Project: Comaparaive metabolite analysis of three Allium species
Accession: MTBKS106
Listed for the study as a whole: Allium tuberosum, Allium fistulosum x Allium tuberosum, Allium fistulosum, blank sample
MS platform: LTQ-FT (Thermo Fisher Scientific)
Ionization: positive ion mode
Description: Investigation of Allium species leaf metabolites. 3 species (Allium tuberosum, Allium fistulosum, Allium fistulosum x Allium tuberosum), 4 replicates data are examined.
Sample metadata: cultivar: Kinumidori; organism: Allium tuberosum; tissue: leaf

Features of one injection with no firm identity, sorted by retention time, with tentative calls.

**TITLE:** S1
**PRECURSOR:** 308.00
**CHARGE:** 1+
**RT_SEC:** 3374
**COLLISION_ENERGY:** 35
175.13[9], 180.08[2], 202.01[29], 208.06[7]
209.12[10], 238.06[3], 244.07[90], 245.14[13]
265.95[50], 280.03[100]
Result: Reads as inorganic or metal-containing ion. A better scan would help confirm this. Confidence 0.78.

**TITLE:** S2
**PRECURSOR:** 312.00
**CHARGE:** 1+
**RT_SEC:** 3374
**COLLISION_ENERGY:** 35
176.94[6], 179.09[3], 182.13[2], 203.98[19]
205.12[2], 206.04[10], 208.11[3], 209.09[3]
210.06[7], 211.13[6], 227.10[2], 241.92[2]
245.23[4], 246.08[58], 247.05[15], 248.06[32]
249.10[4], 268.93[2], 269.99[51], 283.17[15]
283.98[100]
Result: Reads as inorganic or metal-containing ion. A better scan would help confirm this. Confidence 0.78.

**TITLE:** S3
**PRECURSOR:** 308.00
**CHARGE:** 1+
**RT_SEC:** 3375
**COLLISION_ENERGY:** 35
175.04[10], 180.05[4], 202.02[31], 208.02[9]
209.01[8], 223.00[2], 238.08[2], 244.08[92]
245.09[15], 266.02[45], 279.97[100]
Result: Reads as inorganic or metal-containing ion. A better scan would help confirm this. Confidence 0.78.

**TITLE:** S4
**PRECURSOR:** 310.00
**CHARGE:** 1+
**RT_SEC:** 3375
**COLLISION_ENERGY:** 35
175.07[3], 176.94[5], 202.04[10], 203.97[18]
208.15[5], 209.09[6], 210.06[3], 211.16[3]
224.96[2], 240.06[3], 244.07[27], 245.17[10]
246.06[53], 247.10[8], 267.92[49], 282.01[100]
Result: Reads as inorganic or metal-containing ion. A better scan would help confirm this. Confidence 0.78.

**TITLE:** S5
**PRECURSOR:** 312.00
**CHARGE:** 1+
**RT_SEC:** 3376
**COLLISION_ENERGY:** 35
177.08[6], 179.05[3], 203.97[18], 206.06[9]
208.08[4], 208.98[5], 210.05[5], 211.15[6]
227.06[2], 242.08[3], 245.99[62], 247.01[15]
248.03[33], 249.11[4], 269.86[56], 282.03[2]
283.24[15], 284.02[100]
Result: Reads as inorganic or metal-containing ion. A better scan would help confirm this. Confidence 0.78.

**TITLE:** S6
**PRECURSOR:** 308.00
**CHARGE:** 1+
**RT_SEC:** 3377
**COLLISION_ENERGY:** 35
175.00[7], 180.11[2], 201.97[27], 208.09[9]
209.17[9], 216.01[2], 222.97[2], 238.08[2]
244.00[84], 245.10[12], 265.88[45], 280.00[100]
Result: Reads as inorganic or metal-containing ion. A better scan would help confirm this. Confidence 0.78.

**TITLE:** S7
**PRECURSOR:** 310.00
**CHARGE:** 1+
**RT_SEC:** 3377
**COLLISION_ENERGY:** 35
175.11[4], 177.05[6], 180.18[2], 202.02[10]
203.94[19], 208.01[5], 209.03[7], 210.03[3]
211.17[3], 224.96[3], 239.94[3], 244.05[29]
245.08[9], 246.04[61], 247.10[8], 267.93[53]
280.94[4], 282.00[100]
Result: Reads as inorganic or metal-containing ion. A better scan would help confirm this. Confidence 0.78.

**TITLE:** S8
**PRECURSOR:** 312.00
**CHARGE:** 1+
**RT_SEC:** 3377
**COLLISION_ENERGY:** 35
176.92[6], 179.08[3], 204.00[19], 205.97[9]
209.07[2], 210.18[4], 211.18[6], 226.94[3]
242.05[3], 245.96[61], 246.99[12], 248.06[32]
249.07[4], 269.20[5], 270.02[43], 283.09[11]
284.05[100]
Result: Reads as inorganic or metal-containing ion. A better scan would help confirm this. Confidence 0.78.

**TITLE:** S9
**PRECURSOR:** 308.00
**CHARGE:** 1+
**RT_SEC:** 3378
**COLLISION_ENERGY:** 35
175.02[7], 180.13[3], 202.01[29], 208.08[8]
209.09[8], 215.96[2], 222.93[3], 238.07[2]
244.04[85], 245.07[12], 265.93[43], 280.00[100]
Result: Reads as inorganic or metal-containing ion. A better scan would help confirm this. Confidence 0.78.

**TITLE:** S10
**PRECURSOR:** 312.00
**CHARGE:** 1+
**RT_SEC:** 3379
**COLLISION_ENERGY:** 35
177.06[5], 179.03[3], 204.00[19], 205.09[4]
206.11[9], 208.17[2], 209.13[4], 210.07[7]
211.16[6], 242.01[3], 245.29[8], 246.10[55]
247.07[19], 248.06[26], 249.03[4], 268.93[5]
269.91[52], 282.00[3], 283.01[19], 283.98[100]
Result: Reads as inorganic or metal-containing ion. A better scan would help confirm this. Confidence 0.78.

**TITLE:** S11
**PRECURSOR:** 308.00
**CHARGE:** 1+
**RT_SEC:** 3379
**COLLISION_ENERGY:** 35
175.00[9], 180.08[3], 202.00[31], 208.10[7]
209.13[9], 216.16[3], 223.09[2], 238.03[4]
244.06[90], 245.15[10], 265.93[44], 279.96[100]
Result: Reads as inorganic or metal-containing ion. A better scan would help confirm this. Confidence 0.78.

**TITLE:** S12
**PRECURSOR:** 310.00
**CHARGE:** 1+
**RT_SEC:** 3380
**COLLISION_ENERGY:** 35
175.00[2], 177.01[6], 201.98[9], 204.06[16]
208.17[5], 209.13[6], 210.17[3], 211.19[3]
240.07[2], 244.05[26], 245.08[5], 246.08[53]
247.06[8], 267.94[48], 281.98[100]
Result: Reads as metal adduct ion. Confidence 0.61.

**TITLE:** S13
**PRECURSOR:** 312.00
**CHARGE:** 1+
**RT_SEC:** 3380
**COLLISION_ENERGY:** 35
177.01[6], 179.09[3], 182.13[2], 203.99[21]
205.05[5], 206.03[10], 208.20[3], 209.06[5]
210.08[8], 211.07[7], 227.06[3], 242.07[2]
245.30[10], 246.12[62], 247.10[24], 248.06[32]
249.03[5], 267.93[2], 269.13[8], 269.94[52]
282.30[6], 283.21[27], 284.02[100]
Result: Reads as inorganic or metal-containing ion. A better scan would help confirm this. Confidence 0.78.

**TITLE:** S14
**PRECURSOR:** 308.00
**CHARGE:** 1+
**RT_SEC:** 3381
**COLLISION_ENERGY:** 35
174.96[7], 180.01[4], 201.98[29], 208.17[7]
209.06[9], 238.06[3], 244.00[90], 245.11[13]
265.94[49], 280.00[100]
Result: Reads as inorganic or metal-containing ion. A better scan would help confirm this. Confidence 0.78.

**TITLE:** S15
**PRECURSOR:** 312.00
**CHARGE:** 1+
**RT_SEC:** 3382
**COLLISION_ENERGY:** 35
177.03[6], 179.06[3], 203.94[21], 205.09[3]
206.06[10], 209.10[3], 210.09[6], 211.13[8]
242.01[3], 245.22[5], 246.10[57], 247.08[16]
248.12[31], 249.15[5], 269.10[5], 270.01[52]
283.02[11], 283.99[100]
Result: Reads as inorganic or metal-containing ion. A better scan would help confirm this. Confidence 0.78.

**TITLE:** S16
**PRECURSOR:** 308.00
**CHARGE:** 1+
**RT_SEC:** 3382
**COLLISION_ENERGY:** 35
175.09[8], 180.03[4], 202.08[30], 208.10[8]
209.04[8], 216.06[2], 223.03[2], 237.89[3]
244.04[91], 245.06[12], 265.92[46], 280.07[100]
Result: Reads as inorganic or metal-containing ion. A better scan would help confirm this. Confidence 0.78.

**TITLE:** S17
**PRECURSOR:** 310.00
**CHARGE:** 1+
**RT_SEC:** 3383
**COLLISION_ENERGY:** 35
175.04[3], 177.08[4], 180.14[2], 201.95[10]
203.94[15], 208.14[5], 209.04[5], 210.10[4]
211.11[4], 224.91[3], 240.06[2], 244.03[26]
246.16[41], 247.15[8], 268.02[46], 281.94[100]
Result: Reads as inorganic or metal-containing ion. A better scan would help confirm this. Confidence 0.78.

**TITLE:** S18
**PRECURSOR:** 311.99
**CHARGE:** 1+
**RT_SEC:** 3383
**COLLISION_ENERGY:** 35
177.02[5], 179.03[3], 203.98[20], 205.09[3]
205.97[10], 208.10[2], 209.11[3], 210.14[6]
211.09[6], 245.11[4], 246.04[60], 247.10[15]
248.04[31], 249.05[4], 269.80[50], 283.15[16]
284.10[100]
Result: Reads as inorganic or metal-containing ion. A better scan would help confirm this. Confidence 0.78.

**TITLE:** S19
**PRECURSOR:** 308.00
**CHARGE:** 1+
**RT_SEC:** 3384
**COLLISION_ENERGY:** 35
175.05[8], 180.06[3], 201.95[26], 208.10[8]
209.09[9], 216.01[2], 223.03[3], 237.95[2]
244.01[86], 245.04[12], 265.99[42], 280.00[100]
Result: Reads as inorganic or metal-containing ion. A better scan would help confirm this. Confidence 0.78.
